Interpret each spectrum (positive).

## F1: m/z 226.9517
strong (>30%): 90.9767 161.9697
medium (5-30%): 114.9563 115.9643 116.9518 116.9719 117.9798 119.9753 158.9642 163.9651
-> Likely inorganic or metal-containing ion. Estimated probability 0.80. tR 5.4 min.

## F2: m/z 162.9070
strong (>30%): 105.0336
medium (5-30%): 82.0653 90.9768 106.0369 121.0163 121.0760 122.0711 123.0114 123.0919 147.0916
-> Unassigned. tR 5.4 min.

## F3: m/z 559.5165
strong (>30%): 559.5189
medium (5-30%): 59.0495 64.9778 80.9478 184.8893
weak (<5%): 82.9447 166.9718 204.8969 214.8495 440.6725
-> Best ion formula, uncertain: C34H68N2NaO2+. This ion alone may not settle the call. tR 5.4 min.

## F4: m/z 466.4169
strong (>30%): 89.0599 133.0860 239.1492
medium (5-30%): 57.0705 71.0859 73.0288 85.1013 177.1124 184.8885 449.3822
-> Small ions: 89.0599 C4H9O2+, 85.1013 C6H13+, 73.0288 C3H5O2+, 71.0859 C5H11+, 57.0705 C4H9+. tR 5.3 min.

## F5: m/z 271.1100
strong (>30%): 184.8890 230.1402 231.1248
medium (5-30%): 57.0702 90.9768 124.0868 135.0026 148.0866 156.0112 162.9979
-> Small ions: 57.0702 C4H9+. tR 5.4 min.

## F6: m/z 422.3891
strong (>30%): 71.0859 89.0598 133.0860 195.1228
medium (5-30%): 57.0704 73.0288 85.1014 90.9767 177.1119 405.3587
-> Small ions: 89.0598 C4H9O2+, 85.1014 C6H13+, 73.0288 C3H5O2+, 71.0859 C5H11+, 57.0704 C4H9+. tR 5.3 min.

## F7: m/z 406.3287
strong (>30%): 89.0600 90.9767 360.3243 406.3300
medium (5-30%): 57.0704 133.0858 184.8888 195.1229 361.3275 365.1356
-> C23H45NNaO3+; most likely C23H45NO3 as [M+Na]+. No structure assigned. This ion alone may not settle the call. Estimated probability 0.90. tR 5.3 min.
Peak assignments: 57.0704: C4H9+ | 360.3243: C22H43NNaO+ | 406.3300: C23H45NNaO3+ (precursor)

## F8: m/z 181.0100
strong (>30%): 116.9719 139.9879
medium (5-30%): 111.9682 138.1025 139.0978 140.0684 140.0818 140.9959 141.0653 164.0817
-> Unknown. tR 5.4 min.

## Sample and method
Species: Homo sapiens
Mass spectrometer: Q Exactive
Extract: ethanol-water (9:1)
Method: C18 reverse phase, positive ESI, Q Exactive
Run type: standard
Keywords: SEED, untargeted metabolomics, fecal
MassIVE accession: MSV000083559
